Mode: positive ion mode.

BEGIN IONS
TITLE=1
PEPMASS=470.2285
87.045 21
89.061 45
99.044 42 C5H7O2+
111.044 37
117.034 24
129.139 37
133.086 43
135.044 54 C8H7O2+
145.028 57 C9H5O2+
146.166 50 C7H20N3+
155.071 35
163.039 999 C9H7O3+
164.042 119
219.115 40 C12H15N2O2+
220.097 994 C12H14NO3+
221.100 131
234.114 37
237.122 111
290.186 45 C16H24N3O2+
291.170 352 C16H23N2O3+
292.176 63 C13H26NO6+
308.197 626 C16H26N3O3+
309.201 127
453.202 26
455.250 46
470.228 115 C25H32N3O6+ (precursor)
END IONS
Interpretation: Tentatively NCCCN(CCCCNC(=O)C=Cc1ccc(O)c(O)c1)C(=O)C=Cc1ccc(O)c(O)c1 or a related isomer (C25H31N3O6, [M+H]+). (p = 0.52). It comes off at 3.5 min.
Structure candidates for C25H31N3O6 [M+H]+, most likely first: Di-caffeoyl-spermidine, O=C(C=Cc1ccc(O)c(O)c1)NCCCCNCCCNC(=O)C=Cc1ccc(O)c(O)c1 0.30; NCCCCN(CCCNC(=O)C=Cc1ccc(O)c(O)c1)C(=O)C=Cc1ccc(O)c(O)c1 0.11; NCCCN(CCCCNC(=O)C=Cc1ccc(O)c(O)c1)C(=O)C=Cc1ccc(O)c(O)c1 0.06; none of these 0.53

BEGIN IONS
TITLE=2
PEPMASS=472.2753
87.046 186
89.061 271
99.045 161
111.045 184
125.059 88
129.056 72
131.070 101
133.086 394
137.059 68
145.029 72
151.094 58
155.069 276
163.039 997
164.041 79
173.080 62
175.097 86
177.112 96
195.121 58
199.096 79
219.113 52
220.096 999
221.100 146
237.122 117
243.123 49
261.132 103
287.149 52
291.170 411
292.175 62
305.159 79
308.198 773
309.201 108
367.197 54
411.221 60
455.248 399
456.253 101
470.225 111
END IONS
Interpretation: Losses from the precursor: NH3 to 455.248. By mass alone: 99.045 C5H7O2+, 89.061 C4H9O2+. Possible markers: 89.061 (polyethylene glycol unit). It comes off at 3.5 min.

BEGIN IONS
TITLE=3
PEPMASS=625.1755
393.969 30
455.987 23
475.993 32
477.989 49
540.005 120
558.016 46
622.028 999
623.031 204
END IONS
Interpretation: Composition C28H33O16+; not identified further. Much of the strong signal is not assigned to this ion. It comes off at 3.5 min.

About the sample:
Source given for the study: food metagenome
MS platform: maXis
Sample metadata: food description: coconut vanilla panna cotta; method: C18 RP-UHPLC, positive mode LC-MS/MS, Bruker maXis Impact; extract: ethanol
Dataset: GFOP - Food - Plate22 grain complex
